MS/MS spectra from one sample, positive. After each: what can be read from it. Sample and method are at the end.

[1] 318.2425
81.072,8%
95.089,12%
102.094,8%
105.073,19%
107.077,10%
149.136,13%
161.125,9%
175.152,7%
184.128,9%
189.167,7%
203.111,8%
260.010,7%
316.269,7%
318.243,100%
Ion formula probably C20H32NO2+. Observed at 2.8 min.

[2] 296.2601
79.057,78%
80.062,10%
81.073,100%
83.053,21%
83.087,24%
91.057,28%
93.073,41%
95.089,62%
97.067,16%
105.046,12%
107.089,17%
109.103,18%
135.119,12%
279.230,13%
Ion formula probably C18H34NO2+. A better scan would help confirm this. Some main peaks are unassigned, so the spectrum may be mixed. Observed at 2.8 min.

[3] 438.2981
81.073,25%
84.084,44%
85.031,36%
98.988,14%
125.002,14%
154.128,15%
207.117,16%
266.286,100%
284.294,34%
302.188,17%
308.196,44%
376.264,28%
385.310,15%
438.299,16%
Ion formula probably C21H45NO6P+. Observed at 2.8 min.

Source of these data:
Sample origin: Mus musculus
Instrument: maXis
Material: ear tissue
Dataset: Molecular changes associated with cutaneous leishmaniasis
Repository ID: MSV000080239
